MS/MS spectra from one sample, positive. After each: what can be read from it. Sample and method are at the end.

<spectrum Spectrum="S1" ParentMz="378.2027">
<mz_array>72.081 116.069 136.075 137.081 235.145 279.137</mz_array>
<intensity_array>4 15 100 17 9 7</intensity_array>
<annotation>"" "C5H10NO2+" "C8H10NO+" "" "C13H19N2O2+" ""</annotation>
</spectrum>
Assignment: Likely Tyr-Val-Pro, CC(C)C(NC(=O)C(N)Cc1ccc(O)cc1)C(=O)N1CCCC1C(=O)O or a close isomer (C19H27N3O5, [M+H]+). Likely class: Carboxylic acids and derivatives. Elutes at 1.8 min.
Chance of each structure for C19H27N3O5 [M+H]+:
- Tyr-Val-Pro, CC(C)C(NC(=O)C(N)Cc1ccc(O)cc1)C(=O)N1CCCC1C(=O)O: 0.78
- something else: 0.22

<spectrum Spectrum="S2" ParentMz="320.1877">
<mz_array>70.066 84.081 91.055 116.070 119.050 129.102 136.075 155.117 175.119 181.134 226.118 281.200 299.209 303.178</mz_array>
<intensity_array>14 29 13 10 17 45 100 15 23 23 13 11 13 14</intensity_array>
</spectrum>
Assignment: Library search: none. Formula: undetermined. Low-mass fragments fit 116.070 C5H10NO2+, 84.081 C5H10N+, 70.066 C4H8N+. Possible markers: 84.081 (lysine or pipecolate immonium). Elutes at 2.2 min.

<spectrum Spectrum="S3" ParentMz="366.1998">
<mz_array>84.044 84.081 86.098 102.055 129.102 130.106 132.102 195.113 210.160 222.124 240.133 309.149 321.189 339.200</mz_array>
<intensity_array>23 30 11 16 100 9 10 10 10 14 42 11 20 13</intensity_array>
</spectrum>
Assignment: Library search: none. Formula: undetermined. Low-mass fragments fit 102.055 C4H8NO2+, 86.098 C5H12N+, 84.081 C5H10N+. Possible markers: 84.081 (lysine or pipecolate immonium). Elutes at 2.4 min.

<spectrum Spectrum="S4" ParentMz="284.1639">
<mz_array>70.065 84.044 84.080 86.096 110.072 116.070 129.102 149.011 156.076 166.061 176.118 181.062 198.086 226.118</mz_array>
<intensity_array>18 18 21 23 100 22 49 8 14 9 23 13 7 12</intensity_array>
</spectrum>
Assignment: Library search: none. Formula: undetermined. Low-mass fragments fit 116.070 C5H10NO2+, 86.096 C5H12N+, 84.080 C5H10N+, 70.065 C4H8N+. Possible markers: 86.096 (leucine or isoleucine immonium), 84.080 (lysine or pipecolate immonium), 70.065 (proline immonium). Elutes at 2.4 min.

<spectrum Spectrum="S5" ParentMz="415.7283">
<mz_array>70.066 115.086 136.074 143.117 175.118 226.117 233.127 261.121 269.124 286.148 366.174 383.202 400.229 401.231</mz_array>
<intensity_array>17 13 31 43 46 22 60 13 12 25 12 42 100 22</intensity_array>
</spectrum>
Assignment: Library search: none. Formula: undetermined. Low-mass fragments fit 115.086 C5H11N2O+, 70.066 C4H8N+. Possible markers: 70.066 (proline immonium). Elutes at 2.5 min.

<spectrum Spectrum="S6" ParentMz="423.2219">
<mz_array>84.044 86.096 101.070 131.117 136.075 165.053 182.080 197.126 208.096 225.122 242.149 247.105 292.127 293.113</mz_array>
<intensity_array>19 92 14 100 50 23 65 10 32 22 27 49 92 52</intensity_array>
<annotation>"C4H6NO+" "C5H12N+" "C4H9N2O+" "C6H15N2O+" "C8H10NO+" "" "" "" "C11H14NO3+" "" "C11H20N3O3+" "" "C14H18N3O4+" "C14H17N2O5+"</annotation>
</spectrum>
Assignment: Tentatively Leu-Gln-Tyr, CC(C)CC(N)C(=O)NC(CCC(N)=O)C(=O)NC(Cc1ccc(O)cc1)C(=O)O or a related isomer (C20H30N4O6, [M+H]+). Elutes at 2.5 min.
Chance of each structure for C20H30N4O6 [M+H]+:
- Leu-Gln-Tyr, CC(C)CC(N)C(=O)NC(CCC(N)=O)C(=O)NC(Cc1ccc(O)cc1)C(=O)O: 0.41
- Ile-Gln-Tyr, CCC(C)C(N)C(=O)NC(CCC(N)=O)C(=O)NC(Cc1ccc(O)cc1)C(=O)O: 0.16
- something else: 0.43

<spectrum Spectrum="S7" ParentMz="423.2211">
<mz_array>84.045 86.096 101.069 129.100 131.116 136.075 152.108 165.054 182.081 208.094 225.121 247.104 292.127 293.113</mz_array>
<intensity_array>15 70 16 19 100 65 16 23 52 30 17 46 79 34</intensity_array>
<annotation>"C4H6NO+" "C5H12N+" "" "" "C6H15N2O+" "C8H10NO+" "C9H14NO+" "" "C9H12NO3+" "C6H14N3O5+" "C6H17N4O5+" "C8H15N4O5+" "C14H18N3O4+" "C14H17N2O5+"</annotation>
</spectrum>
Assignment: Tentatively Leu-Gln-Tyr, CC(C)CC(N)C(=O)NC(CCC(N)=O)C(=O)NC(Cc1ccc(O)cc1)C(=O)O or a related isomer (C20H30N4O6, [M+H]+). Likely class: Polypeptides. Elutes at 2.6 min.
Chance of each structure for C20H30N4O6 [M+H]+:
- Leu-Gln-Tyr, CC(C)CC(N)C(=O)NC(CCC(N)=O)C(=O)NC(Cc1ccc(O)cc1)C(=O)O: 0.41
- Ile-Gln-Tyr, CCC(C)C(N)C(=O)NC(CCC(N)=O)C(=O)NC(Cc1ccc(O)cc1)C(=O)O: 0.16
- something else: 0.43

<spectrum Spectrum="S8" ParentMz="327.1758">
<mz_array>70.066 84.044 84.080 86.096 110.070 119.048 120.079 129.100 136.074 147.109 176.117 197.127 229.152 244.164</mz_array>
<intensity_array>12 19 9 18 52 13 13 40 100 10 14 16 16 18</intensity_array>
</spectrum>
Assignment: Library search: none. Formula: undetermined. Low-mass fragments fit 86.096 C5H12N+, 84.080 C5H10N+, 70.066 C4H8N+. Possible markers: 86.096 (leucine or isoleucine immonium). Elutes at 2.7 min.

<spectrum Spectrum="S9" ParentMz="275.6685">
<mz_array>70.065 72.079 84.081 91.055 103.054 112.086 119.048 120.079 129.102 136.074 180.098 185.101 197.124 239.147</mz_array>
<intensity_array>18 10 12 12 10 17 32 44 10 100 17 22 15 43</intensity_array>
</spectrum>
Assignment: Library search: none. Formula: undetermined. Low-mass fragments fit 72.079 C4H10N+, 70.065 C4H8N+. Possible markers: 70.065 (proline immonium). Elutes at 2.8 min.

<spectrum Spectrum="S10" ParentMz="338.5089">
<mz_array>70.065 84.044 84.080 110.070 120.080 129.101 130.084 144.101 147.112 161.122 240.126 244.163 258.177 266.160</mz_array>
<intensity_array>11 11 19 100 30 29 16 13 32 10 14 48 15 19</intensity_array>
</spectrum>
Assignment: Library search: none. Formula: undetermined. Low-mass fragments fit 84.080 C5H10N+, 70.065 C4H8N+. Possible markers: 84.080 (lysine or pipecolate immonium). Elutes at 2.8 min.

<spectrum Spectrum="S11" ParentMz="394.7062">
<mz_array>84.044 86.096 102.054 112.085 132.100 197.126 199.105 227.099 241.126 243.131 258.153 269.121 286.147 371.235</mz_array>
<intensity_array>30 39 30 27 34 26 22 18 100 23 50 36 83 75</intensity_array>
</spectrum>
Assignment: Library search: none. Formula: undetermined. Low-mass fragments fit 102.054 C4H8NO2+, 86.096 C5H12N+. Possible markers: 86.096 (leucine or isoleucine immonium). Elutes at 2.9 min.

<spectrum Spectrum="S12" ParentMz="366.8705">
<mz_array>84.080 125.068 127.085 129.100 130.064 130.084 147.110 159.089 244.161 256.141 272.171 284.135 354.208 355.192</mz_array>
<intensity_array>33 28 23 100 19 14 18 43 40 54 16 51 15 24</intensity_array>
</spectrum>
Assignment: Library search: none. Formula: undetermined. Low-mass fragments fit 84.080 C5H10N+. Possible markers: 84.080 (lysine or pipecolate immonium). Elutes at 3.0 min.

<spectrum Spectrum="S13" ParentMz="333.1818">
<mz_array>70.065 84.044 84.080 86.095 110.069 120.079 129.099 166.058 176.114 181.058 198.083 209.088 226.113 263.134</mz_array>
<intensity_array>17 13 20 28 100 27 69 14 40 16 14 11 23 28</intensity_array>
<annotation>"C4H8N+" "" "C5H10N+" "C5H12N+" "" "" "" "" "" "C6H10N2NaO3+" "" "C8H14N2NaO3+" "" "C12H20N2NaO3+ (C4H6O lost)"</annotation>
</spectrum>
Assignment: Ion formula probably C16H26N2NaO4+. Another ion of the same compound would help confirm this. Elutes at 3.1 min.

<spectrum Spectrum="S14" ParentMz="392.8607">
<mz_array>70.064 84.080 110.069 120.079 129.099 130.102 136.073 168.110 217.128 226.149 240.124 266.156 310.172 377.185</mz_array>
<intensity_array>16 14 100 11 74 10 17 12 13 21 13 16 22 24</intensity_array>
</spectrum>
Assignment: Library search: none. Formula: undetermined. Low-mass fragments fit 84.080 C5H10N+, 70.064 C4H8N+. Possible markers: 70.064 (proline immonium). Elutes at 3.1 min.

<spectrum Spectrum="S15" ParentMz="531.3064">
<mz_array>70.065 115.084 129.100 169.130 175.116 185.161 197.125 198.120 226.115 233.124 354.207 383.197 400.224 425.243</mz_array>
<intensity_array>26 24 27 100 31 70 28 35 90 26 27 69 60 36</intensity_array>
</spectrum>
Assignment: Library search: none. Formula: undetermined. Low-mass fragments fit 70.065 C4H8N+. Possible markers: 70.065 (proline immonium). Elutes at 3.2 min.

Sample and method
Organism: Mus musculus
Acquired on: impact
Method: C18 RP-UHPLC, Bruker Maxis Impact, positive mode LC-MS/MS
Tags: GNPS, Metabolomics, mus musculus
